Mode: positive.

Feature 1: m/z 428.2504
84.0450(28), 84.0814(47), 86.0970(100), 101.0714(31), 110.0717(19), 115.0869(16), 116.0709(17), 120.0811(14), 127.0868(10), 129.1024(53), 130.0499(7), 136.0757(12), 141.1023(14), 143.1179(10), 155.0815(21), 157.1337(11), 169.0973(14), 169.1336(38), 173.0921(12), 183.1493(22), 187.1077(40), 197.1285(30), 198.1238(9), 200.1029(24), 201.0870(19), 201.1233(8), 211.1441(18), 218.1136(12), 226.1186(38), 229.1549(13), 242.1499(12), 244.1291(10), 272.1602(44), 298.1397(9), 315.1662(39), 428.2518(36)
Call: Best ion formula, uncertain: C19H34N5O6+. It comes off at 164 s.
Annotated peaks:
84.0450 = C4H6NO+
84.0814 = C5H10N+
86.0970 = C5H12N+
101.0714 = C4H9N2O+
110.0717 = C5H8N3+
115.0869 = C5H11N2O+
116.0709 = C5H10NO2+
120.0811 = C8H10N+
127.0868 = C6H11N2O+
129.1024 = C6H13N2O+
130.0499 = C5H8NO3+
136.0757 = C8H10NO+
141.1023 = C7H13N2O+
143.1179 = C7H15N2O+
155.0815 = C7H11N2O2+
157.1337 = C8H17N2O+
169.0973 = C8H13N2O2+
169.1336 = C9H17N2O+
173.0921 = C7H13N2O3+
183.1493 = C10H19N2O+
187.1077 = C8H15N2O3+
197.1285 = C10H17N2O2+
198.1238 = C9H16N3O2+
200.1029 = C8H14N3O3+
201.0870 = C8H13N2O4+
201.1233 = C9H17N2O3+
211.1441 = C11H19N2O2+
218.1136 = C8H16N3O4+
226.1186 = C10H16N3O3+
229.1549 = C11H21N2O3+
242.1499 = C11H20N3O3+
244.1291 = C10H18N3O4+
272.1602 = C12H22N3O4+
298.1397 = C13H20N3O5+
315.1662 = C13H23N4O5+
428.2518 = C19H34N5O6+ (precursor)

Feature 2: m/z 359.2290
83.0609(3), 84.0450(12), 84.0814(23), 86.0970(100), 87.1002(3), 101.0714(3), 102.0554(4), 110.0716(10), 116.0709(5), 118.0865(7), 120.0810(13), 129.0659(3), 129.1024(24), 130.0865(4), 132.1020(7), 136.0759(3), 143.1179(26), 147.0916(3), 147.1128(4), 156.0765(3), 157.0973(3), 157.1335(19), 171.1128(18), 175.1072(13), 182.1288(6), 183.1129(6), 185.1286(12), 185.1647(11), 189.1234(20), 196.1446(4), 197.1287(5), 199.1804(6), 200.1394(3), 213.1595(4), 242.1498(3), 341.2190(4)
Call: Likely formula C16H30N4O5 ([M+H]+, ion C16H31N4O5+). It comes off at 163 s.
Annotated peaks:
84.0450 = C4H6NO+
84.0814 = C5H10N+
86.0970 = C5H12N+
102.0554 = C4H8NO2+
110.0716 = C5H8N3+
116.0709 = C5H10NO2+
118.0865 = C5H12NO2+
120.0810 = C8H10N+
129.1024 = C6H13N2O+
132.1020 = C6H14NO2+
143.1179 = C7H15N2O+
147.1128 = C6H15N2O2+
157.1335 = C8H17N2O+
171.1128 = C8H15N2O2+
175.1072 = C7H15N2O3+
182.1288 = C9H16N3O+
183.1129 = C9H15N2O2+
185.1286 = C9H17N2O2+
185.1647 = C10H21N2O+
189.1234 = C8H17N2O3+
197.1287 = C10H17N2O2+
199.1804 = C11H23N2O+

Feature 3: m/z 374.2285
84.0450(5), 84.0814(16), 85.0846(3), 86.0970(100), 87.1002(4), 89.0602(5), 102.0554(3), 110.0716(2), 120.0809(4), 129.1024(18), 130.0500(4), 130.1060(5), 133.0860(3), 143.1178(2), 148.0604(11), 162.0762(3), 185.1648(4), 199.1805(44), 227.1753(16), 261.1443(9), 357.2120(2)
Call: Tentatively Ile-Ile-Glu, CCC(C)C(N)C(=O)NC(C(=O)NC(CCC(=O)O)C(=O)O)C(C)CC or a related isomer (C17H31N3O6, [M+H]+). It comes off at 174 s.
Annotated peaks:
84.0450 = C4H6NO+
84.0814 = C5H10N+
86.0970 = C5H12N+
89.0602 = C4H9O2+
120.0809 = C8H10N+
129.1024 = C6H13N2O+
148.0604 = C5H10NO4+
185.1648 = C10H21N2O+
199.1805 = C11H23N2O+
227.1753 = C12H23N2O2+
261.1443 = C11H21N2O5+
Candidates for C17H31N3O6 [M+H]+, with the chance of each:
Ile-Ile-Glu, CCC(C)C(N)C(=O)NC(C(=O)NC(CCC(=O)O)C(=O)O)C(C)CC 0.16
Leu-Leu-Glu, CC(C)CC(N)C(=O)NC(CC(C)C)C(=O)NC(CCC(=O)O)C(=O)O 0.10
Ile-Leu-Glu, CCC(C)C(N)C(=O)NC(CC(C)C)C(=O)NC(CCC(=O)O)C(=O)O 0.07
Leu-Ile-Glu, CCC(C)C(NC(=O)C(N)CC(C)C)C(=O)NC(CCC(=O)O)C(=O)O 0.05
something else 0.62

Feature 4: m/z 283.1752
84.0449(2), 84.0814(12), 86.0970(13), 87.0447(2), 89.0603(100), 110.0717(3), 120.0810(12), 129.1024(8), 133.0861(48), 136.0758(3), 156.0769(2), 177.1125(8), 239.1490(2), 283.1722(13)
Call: By mass alone: 133.0861 C6H13O3+, 129.1024 C6H13N2O+, 120.0810 C8H10N+, 89.0603 C4H9O2+, 86.0970 C5H12N+, 84.0814 C5H10N+. Commonly read as 133.0861 (polyethylene glycol unit), 89.0603 (polyethylene glycol unit), though other structures fit. It comes off at 173 s.

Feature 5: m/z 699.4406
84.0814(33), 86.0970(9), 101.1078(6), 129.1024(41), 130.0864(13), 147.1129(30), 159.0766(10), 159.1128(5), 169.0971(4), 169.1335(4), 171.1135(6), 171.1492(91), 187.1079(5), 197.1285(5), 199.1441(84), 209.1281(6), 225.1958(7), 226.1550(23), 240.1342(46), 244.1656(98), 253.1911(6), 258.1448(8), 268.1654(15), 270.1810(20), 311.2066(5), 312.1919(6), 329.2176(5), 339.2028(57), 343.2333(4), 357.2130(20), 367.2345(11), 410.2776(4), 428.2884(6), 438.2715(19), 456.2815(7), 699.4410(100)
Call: Likely formula C32H58N8O9 ([M+H]+, ion C32H59N8O9+). It comes off at 159 s.
Annotated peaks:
84.0814 = C5H10N+
86.0970 = C5H12N+
101.1078 = C5H13N2+
129.1024 = C6H13N2O+
130.0864 = C6H12NO2+
147.1129 = C6H15N2O2+
159.0766 = C6H11N2O3+
159.1128 = C7H15N2O2+
169.0971 = C8H13N2O2+
169.1335 = C9H17N2O+
171.1135 = C8H15N2O2+
171.1492 = C9H19N2O+
187.1079 = C8H15N2O3+
197.1285 = C10H17N2O2+
199.1441 = C10H19N2O2+
209.1281 = C11H17N2O2+
225.1958 = C13H25N2O+
226.1550 = C11H20N3O2+
240.1342 = C11H18N3O3+
244.1656 = C11H22N3O3+
253.1911 = C14H25N2O2+
258.1448 = C11H20N3O4+
268.1654 = C13H22N3O3+
270.1810 = C13H24N3O3+
311.2066 = C14H31O7+
312.1919 = C15H26N3O4+
343.2333 = C16H31N4O4+
410.2776 = C20H36N5O4+
456.2815 = C21H38N5O6+
699.4410 = C32H59N8O9+ (precursor)

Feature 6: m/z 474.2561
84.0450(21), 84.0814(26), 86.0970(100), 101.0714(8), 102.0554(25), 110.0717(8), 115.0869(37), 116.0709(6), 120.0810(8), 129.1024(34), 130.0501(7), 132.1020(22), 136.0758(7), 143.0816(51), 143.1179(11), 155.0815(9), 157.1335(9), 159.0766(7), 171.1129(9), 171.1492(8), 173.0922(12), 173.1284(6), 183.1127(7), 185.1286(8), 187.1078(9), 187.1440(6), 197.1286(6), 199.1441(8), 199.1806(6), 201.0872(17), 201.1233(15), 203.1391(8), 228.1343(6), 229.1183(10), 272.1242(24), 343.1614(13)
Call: Best ion formula, uncertain: C20H36N5O8+. It comes off at 172 s.
Annotated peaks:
84.0450 = C4H6NO+
84.0814 = C5H10N+
86.0970 = C5H12N+
101.0714 = C4H9N2O+
102.0554 = C4H8NO2+
110.0717 = C5H8N3+
115.0869 = C5H11N2O+
116.0709 = C5H10NO2+
120.0810 = C8H10N+
129.1024 = C6H13N2O+
130.0501 = C5H8NO3+
132.1020 = C6H14NO2+
136.0758 = C8H10NO+
143.0816 = C6H11N2O2+
143.1179 = C7H15N2O+
155.0815 = C7H11N2O2+
157.1335 = C8H17N2O+
159.0766 = C6H11N2O3+
171.1129 = C8H15N2O2+
171.1492 = C9H19N2O+
173.0922 = C7H13N2O3+
173.1284 = C8H17N2O2+
183.1127 = C9H15N2O2+
185.1286 = C9H17N2O2+
187.1078 = C8H15N2O3+
187.1440 = C9H19N2O2+
197.1286 = C10H17N2O2+
199.1441 = C10H19N2O2+
199.1806 = C11H23N2O+
201.0872 = C8H13N2O4+
201.1233 = C9H17N2O3+
203.1391 = C9H19N2O3+
228.1343 = C10H18N3O3+
229.1183 = C10H17N2O4+
272.1242 = C11H18N3O5+
343.1614 = C14H23N4O6+

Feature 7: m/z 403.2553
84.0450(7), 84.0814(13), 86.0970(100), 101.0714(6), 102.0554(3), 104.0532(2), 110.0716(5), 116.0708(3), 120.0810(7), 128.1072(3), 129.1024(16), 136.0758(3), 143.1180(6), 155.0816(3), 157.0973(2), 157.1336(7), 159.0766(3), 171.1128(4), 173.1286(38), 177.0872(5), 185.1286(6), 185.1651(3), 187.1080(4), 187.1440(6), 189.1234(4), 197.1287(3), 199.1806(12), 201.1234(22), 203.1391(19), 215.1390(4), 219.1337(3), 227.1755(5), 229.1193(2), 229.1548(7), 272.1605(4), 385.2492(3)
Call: Best ion formula, uncertain: C18H35N4O6+. It comes off at 168 s.
Annotated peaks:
84.0450 = C4H6NO+
84.0814 = C5H10N+
86.0970 = C5H12N+
101.0714 = C4H9N2O+
110.0716 = C5H8N3+
120.0810 = C8H10N+
129.1024 = C6H13N2O+
143.1180 = C7H15N2O+
157.1336 = C8H17N2O+
171.1128 = C8H15N2O2+
173.1286 = C8H17N2O2+
177.0872 = C6H13N2O4+
185.1286 = C9H17N2O2+
187.1440 = C9H19N2O2+
189.1234 = C8H17N2O3+
199.1806 = C11H23N2O+
201.1234 = C9H17N2O3+
203.1391 = C9H19N2O3+
215.1390 = C10H19N2O3+
227.1755 = C12H23N2O2+
229.1548 = C11H21N2O3+

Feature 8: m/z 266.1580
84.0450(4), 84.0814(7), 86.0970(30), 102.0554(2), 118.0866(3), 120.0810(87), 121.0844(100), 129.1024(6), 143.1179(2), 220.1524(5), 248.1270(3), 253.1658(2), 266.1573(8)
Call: The ion is C14H21N2O3+. Likely class: Carboxylic acids and derivatives. The selected precursor is its M+1 isotope peak. It comes off at 170 s.

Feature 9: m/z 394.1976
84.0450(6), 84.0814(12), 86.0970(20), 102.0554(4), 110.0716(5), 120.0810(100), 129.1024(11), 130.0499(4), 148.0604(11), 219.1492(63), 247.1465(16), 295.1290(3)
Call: [M+H]+ of C19H27N3O6; probably Val-Phe-Glu, CC(C)C(N)C(=O)NC(Cc1ccccc1)C(=O)NC(CCC(=O)O)C(=O)O or a near isomer. Likely class: Polypeptides. It comes off at 163 s.
Annotated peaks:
84.0450 = C4H6NO+
84.0814 = C5H10N+
86.0970 = C5H12N+
110.0716 = C5H8N3+
120.0810 = C8H10N+
129.1024 = C6H13N2O+
130.0499 = C5H8NO3+
148.0604 = C5H10NO4+
219.1492 = C13H19N2O+
Candidates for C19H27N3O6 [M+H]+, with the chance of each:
Val-Phe-Glu, CC(C)C(N)C(=O)NC(Cc1ccccc1)C(=O)NC(CCC(=O)O)C(=O)O 0.70
Phe-Val-Glu, CC(C)C(NC(=O)C(N)Cc1ccccc1)C(=O)NC(CCC(=O)O)C(=O)O 0.04
something else 0.26

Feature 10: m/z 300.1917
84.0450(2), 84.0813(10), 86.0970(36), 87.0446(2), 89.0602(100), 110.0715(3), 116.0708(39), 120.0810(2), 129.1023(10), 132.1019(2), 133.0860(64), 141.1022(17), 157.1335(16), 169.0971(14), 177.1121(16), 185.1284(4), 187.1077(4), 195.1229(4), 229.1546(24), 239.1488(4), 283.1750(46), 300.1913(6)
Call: Best ion formula, uncertain: C14H26N3O4+. It comes off at 164 s.
Annotated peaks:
84.0813 = C5H10N+
86.0970 = C5H12N+
116.0708 = C5H10NO2+
129.1023 = C6H13N2O+
141.1022 = C7H13N2O+
157.1335 = C8H17N2O+
169.0971 = C8H13N2O2+
187.1077 = C8H15N2O3+
229.1546 = C11H21N2O3+ (C3H5NO lost)
300.1913 = C14H26N3O4+ (precursor)

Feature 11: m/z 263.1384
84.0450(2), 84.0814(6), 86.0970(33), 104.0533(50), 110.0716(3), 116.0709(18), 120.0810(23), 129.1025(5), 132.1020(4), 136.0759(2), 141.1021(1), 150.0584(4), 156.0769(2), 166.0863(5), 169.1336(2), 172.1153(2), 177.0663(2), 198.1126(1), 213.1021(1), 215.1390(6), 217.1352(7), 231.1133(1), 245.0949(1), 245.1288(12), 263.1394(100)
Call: Best ion formula, uncertain: C14H19N2O3+. Another ion of the same compound would help confirm this. It comes off at 164 s.
Annotated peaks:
84.0814 = C5H10N+
86.0970 = C5H12N+
116.0709 = C5H10NO2+
120.0810 = C8H10N+
129.1025 = C6H13N2O+
132.1020 = C6H14NO2+
166.0863 = C9H12NO2+ (C5H7NO lost)
245.1288 = C14H17N2O2+ (H2O lost)
263.1394 = C14H19N2O3+ (precursor)

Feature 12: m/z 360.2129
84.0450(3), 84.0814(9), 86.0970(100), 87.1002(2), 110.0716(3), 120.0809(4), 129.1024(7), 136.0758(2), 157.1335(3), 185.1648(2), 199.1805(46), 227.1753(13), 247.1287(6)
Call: Likely formula C16H29N3O6 ([M+H]+, ion C16H30N3O6+). It comes off at 159 s.
Annotated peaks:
84.0814 = C5H10N+
86.0970 = C5H12N+
129.1024 = C6H13N2O+
199.1805 = C11H23N2O+
227.1753 = C12H23N2O2+
247.1287 = C10H19N2O5+
Candidates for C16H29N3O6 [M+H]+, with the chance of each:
Ile-Ile-Asp, CCC(C)C(N)C(=O)NC(C(=O)NC(CC(=O)O)C(=O)O)C(C)CC 0.11
Ile-Leu-Asp, CCC(C)C(N)C(=O)NC(CC(C)C)C(=O)NC(CC(=O)O)C(=O)O 0.09
Leu-Ile-Asp, CCC(C)C(NC(=O)C(N)CC(C)C)C(=O)NC(CC(=O)O)C(=O)O 0.08
Leu-Leu-Asp, CC(C)CC(N)C(=O)NC(CC(C)C)C(=O)NC(CC(=O)O)C(=O)O 0.06
something else 0.66

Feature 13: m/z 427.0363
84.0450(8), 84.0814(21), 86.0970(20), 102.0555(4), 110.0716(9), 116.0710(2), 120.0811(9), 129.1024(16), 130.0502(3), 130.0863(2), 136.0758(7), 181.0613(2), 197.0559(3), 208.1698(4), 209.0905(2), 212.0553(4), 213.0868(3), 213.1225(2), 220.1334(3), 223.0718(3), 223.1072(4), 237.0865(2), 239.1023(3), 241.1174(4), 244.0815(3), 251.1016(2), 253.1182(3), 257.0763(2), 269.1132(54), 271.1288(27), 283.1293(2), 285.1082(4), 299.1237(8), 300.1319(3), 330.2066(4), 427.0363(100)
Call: By mass alone: 136.0758 C8H10NO+, 129.1024 C6H13N2O+, 120.0811 C8H10N+, 110.0716 C5H8N3+, 102.0555 C4H8NO2+, 86.0970 C5H12N+, 84.0814 C5H10N+, 84.0450 C4H6NO+. Commonly read as 120.0811 (phenylalanine immonium), 110.0716 (histidine immonium), 86.0970 (leucine or isoleucine immonium), though other structures fit. It comes off at 160 s.

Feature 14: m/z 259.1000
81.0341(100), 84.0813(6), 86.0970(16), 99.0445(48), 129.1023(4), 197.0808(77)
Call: By mass alone: 99.0445 C5H7O2+, 81.0341 C5H5O+. It comes off at 158 s.

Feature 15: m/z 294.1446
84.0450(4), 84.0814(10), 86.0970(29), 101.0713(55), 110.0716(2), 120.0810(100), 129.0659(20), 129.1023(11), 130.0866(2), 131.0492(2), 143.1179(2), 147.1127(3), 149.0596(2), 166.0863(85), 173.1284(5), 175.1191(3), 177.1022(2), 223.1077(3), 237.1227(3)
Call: [M+H]+ of C14H19N3O4; probably Ala-Gly-Phe, CC(N)C(=O)NCC(=O)NC(Cc1ccccc1)C(=O)O or a near isomer. Likely class: Polypeptides. It comes off at 164 s.
Annotated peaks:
84.0814 = C5H10N+
86.0970 = C5H12N+
101.0713 = C4H9N2O+
120.0810 = C8H10N+
129.0659 = C5H9N2O2+
129.1023 = C6H13N2O+
166.0863 = C9H12NO2+
173.1284 = C8H17N2O2+
Candidates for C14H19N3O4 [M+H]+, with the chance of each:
Ala-Gly-Phe, CC(N)C(=O)NCC(=O)NC(Cc1ccccc1)C(=O)O 0.74
something else 0.26

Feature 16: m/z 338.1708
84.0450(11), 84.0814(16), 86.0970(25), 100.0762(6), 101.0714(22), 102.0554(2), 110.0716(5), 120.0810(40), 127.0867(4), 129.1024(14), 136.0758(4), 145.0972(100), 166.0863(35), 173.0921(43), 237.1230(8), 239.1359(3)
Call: Tentatively Thr-Ala-Phe, CC(NC(=O)C(N)C(C)O)C(=O)NC(Cc1ccccc1)C(=O)O or a related isomer (C16H23N3O5, [M+H]+). It comes off at 176 s.
Annotated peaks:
84.0450 = C4H6NO+
84.0814 = C5H10N+
86.0970 = C5H12N+
100.0762 = C5H10NO+
101.0714 = C4H9N2O+
110.0716 = C5H8N3+
120.0810 = C8H10N+
127.0867 = C6H11N2O+
129.1024 = C6H13N2O+
136.0758 = C8H10NO+
145.0972 = C6H13N2O2+
166.0863 = C9H12NO2+
173.0921 = C7H13N2O3+
237.1230 = C12H17N2O3+
Candidates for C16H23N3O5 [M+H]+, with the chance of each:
Thr-Ala-Phe, CC(NC(=O)C(N)C(C)O)C(=O)NC(Cc1ccccc1)C(=O)O 0.27
Ala-Thr-Phe, CC(N)C(=O)NC(C(=O)NC(Cc1ccccc1)C(=O)O)C(C)O 0.05
something else 0.68

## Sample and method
Species named by the depositors: Lingulodinium
Acquired on: Q Exactive
Method: positive mode
Setting: coastal pier, red tide bloom
Material: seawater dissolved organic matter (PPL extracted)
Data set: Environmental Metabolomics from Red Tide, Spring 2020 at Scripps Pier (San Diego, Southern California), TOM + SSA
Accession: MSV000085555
